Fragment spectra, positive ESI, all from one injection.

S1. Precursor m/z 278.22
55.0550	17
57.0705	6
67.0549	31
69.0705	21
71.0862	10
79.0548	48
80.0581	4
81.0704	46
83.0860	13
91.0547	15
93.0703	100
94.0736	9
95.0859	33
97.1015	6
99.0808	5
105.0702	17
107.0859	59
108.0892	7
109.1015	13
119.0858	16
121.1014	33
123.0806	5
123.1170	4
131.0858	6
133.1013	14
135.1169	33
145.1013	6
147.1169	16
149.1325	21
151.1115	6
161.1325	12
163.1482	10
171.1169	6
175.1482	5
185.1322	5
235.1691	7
Ion formula probably C18H29O2+. The selected precursor is its M+1 isotope peak. Estimated probability 0.70. It comes off at 5.9 min.

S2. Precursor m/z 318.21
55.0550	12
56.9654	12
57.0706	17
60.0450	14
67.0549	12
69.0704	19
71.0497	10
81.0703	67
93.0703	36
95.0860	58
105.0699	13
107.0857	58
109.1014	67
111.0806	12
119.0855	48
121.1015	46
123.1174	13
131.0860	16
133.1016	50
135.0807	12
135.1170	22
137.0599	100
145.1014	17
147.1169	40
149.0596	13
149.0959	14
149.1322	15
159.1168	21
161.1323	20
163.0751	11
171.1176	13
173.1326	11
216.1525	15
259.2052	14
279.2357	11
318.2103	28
By mass alone: 111.0806 C7H11O+, 109.1014 C8H13+, 107.0857 C8H11+, 105.0699 C8H9+, 95.0860 C7H11+, 93.0703 C7H9+, 81.0703 C6H9+, 71.0497 C4H7O+, 69.0704 C5H9+, 67.0549 C5H7+, 60.0450 C2H6NO+, 57.0706 C4H9+, 55.0550 C4H7+. Formula: undetermined. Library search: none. It comes off at 5.9 min.

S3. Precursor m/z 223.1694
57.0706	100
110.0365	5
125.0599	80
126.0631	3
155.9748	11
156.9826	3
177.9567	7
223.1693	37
By mass alone: 125.0599 C7H9O2+, 57.0706 C4H9+. Formula: undetermined. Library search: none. It comes off at 5.9 min.

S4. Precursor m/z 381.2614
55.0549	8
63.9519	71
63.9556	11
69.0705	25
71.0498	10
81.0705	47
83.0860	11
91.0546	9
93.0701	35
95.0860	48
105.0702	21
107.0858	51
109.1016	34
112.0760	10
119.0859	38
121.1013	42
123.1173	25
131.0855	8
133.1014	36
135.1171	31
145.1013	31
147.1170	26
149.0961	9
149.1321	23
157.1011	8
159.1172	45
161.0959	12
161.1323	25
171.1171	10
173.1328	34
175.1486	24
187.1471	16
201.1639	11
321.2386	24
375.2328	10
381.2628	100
By mass alone: 173.1328 C13H17+, 171.1171 C13H15+, 157.1011 C12H13+, 131.0855 C10H11+, 119.0859 C9H11+, 112.0760 C6H10NO+, 109.1016 C8H13+, 107.0858 C8H11+, 105.0702 C8H9+, 95.0860 C7H11+, 93.0701 C7H9+, 91.0546 C7H7+, 83.0860 C6H11+, 81.0705 C6H9+, 71.0498 C4H7O+, 69.0705 C5H9+, 55.0549 C4H7+. Formula: undetermined. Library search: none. It comes off at 6.0 min.

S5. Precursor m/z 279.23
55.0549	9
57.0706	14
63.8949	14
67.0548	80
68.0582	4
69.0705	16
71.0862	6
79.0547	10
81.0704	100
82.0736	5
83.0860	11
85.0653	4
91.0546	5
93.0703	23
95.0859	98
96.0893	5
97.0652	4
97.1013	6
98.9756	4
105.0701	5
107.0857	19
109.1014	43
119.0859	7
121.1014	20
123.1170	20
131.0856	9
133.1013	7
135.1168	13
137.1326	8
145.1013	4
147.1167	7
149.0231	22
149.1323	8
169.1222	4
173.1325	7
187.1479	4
By mass alone: 137.1326 C10H17+, 97.1013 C7H13+, 83.0860 C6H11+, 79.0547 C6H7+, 71.0862 C5H11+, 69.0705 C5H9+, 67.0548 C5H7+, 57.0706 C4H9+, 55.0549 C4H7+. Formula: undetermined. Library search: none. It comes off at 6.0 min.

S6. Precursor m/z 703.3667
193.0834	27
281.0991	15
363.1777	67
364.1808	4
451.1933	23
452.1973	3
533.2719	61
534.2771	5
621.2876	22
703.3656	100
Formula: undetermined. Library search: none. It comes off at 6.0 min.

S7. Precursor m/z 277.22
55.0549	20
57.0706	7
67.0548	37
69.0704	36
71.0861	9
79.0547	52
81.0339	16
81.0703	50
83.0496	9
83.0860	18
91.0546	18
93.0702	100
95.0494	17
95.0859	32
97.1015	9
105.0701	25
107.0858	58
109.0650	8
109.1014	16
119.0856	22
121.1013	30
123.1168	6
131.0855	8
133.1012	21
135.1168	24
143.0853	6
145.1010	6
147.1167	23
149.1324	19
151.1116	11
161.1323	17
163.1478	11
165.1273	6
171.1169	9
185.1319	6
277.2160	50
By mass alone: 71.0861 C5H11+, 69.0704 C5H9+, 67.0548 C5H7+, 57.0706 C4H9+, 55.0549 C4H7+. Formula: undetermined. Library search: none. It comes off at 6.0 min.

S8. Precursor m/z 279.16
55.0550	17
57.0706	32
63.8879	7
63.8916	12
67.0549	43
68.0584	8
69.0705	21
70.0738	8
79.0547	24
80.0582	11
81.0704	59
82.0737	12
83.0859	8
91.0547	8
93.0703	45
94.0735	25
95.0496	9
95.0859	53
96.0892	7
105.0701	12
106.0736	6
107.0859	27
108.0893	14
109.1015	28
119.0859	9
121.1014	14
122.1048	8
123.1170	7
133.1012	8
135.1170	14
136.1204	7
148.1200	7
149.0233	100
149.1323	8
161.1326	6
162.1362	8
By mass alone: 119.0859 C9H11+, 109.1015 C8H13+, 107.0859 C8H11+, 105.0701 C8H9+, 95.0859 C7H11+, 95.0496 C6H7O+, 93.0703 C7H9+, 91.0547 C7H7+, 83.0859 C6H11+, 81.0704 C6H9+, 79.0547 C6H7+, 69.0705 C5H9+, 67.0549 C5H7+, 57.0706 C4H9+, 55.0550 C4H7+. Formula: undetermined. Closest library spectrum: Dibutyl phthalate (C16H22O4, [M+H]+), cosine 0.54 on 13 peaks; too weak to name it. It comes off at 6.0 min.

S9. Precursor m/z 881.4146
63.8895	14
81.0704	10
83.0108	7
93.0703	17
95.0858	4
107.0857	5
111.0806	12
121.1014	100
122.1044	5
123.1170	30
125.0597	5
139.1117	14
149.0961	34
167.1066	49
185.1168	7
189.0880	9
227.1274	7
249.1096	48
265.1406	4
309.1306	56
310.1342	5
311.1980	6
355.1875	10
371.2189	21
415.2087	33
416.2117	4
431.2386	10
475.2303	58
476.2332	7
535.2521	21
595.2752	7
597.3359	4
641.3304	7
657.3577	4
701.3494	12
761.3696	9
By mass alone: 149.0961 C10H13O+, 125.0597 C7H9O2+, 111.0806 C7H11O+, 107.0857 C8H11+, 93.0703 C7H9+, 81.0704 C6H9+. Formula: undetermined. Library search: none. It comes off at 6.1 min.

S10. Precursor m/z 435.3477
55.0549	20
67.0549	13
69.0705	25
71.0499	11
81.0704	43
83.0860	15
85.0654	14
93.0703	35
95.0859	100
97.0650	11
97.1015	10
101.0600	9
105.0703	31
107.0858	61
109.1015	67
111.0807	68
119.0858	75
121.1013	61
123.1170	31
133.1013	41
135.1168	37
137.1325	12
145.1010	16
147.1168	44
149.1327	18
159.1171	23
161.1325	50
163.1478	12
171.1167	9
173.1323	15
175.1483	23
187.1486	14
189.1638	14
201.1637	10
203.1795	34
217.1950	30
By mass alone: 173.1323 C13H17+, 171.1167 C13H15+, 163.1478 C12H19+, 137.1325 C10H17+, 119.0858 C9H11+, 111.0807 C7H11O+, 109.1015 C8H13+, 107.0858 C8H11+, 105.0703 C8H9+, 101.0600 C5H9O2+, 97.1015 C7H13+, 97.0650 C6H9O+, 95.0859 C7H11+, 93.0703 C7H9+, 85.0654 C5H9O+, 83.0860 C6H11+, 81.0704 C6H9+, 71.0499 C4H7O+, 69.0705 C5H9+, 67.0549 C5H7+, 55.0549 C4H7+. Formula: undetermined. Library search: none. It comes off at 6.1 min.

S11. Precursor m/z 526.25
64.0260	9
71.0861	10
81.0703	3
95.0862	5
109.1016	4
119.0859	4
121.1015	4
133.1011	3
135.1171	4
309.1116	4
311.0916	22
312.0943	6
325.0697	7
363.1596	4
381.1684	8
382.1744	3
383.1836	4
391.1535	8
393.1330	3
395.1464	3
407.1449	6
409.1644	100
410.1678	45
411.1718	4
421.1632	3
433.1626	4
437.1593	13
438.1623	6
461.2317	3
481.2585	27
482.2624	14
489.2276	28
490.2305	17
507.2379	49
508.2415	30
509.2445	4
By mass alone: 95.0862 C7H11+, 71.0861 C5H11+. Formula: undetermined. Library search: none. It comes off at 6.1 min.

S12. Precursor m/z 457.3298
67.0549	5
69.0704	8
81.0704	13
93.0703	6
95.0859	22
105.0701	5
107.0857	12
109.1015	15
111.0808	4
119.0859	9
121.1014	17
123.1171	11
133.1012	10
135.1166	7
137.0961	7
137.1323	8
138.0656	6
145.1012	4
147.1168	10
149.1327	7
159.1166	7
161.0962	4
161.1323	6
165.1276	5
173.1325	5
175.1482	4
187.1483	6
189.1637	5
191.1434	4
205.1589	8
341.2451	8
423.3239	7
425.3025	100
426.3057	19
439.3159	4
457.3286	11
By mass alone: 173.1325 C13H17+, 137.1323 C10H17+, 137.0961 C9H13O+, 119.0859 C9H11+, 109.1015 C8H13+, 107.0857 C8H11+, 95.0859 C7H11+, 93.0703 C7H9+, 81.0704 C6H9+, 69.0704 C5H9+, 67.0549 C5H7+. Formula: undetermined. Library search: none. It comes off at 6.1 min.

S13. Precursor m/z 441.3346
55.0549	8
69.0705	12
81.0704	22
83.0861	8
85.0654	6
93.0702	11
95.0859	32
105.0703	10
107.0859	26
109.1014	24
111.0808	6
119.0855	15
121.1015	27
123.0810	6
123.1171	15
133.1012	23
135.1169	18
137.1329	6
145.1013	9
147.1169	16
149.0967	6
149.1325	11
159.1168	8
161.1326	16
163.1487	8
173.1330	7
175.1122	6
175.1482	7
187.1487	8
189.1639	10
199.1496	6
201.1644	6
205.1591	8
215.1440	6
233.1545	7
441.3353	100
By mass alone: 173.1330 C13H17+, 163.1487 C12H19+, 149.0967 C10H13O+, 137.1329 C10H17+, 123.0810 C8H11O+, 119.0855 C9H11+, 111.0808 C7H11O+, 109.1014 C8H13+, 107.0859 C8H11+, 105.0703 C8H9+, 95.0859 C7H11+, 93.0702 C7H9+, 85.0654 C5H9O+, 83.0861 C6H11+, 81.0704 C6H9+, 69.0705 C5H9+, 55.0549 C4H7+. Formula: undetermined. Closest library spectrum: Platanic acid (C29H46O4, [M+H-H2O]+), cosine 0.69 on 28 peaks; too weak to name it. It comes off at 6.1 min.

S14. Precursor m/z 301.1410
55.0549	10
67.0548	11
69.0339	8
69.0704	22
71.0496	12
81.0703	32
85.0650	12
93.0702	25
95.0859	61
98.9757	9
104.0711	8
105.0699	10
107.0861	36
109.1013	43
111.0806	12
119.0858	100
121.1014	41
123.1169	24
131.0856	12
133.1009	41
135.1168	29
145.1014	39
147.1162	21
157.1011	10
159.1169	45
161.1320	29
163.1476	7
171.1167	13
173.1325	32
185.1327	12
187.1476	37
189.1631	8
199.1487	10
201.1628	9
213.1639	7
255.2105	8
By mass alone: 173.1325 C13H17+, 171.1167 C13H15+, 157.1011 C12H13+, 131.0856 C10H11+, 119.0858 C9H11+, 111.0806 C7H11O+, 109.1013 C8H13+, 107.0861 C8H11+, 105.0699 C8H9+, 104.0711 C4H10NO2+, 95.0859 C7H11+, 93.0702 C7H9+, 85.0650 C5H9O+, 81.0703 C6H9+, 71.0496 C4H7O+, 69.0704 C5H9+, 69.0339 C4H5O+, 67.0548 C5H7+, 55.0549 C4H7+. Formula: undetermined. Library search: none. It comes off at 6.1 min.

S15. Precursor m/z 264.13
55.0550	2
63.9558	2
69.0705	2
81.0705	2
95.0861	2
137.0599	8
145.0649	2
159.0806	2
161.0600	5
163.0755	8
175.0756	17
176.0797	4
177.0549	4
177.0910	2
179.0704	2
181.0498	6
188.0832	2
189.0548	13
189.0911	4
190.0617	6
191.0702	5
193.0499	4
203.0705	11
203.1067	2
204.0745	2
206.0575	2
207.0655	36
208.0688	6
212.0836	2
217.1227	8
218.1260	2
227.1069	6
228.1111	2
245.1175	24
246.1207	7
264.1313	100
By mass alone: 55.0550 C4H7+. Formula: undetermined. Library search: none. It comes off at 6.1 min.

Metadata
Species: Euphorbiaceae
MS platform: Q-Exactive Plus
Preparation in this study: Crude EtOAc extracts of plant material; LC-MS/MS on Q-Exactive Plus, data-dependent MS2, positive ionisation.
Method: Q-Exactive Plus, ddMS2, positive mode
Setting: New Caledonia
Material: plant crude extract
Extract: ethyl acetate
Project: New Caledonian Euphorbiaceae part2
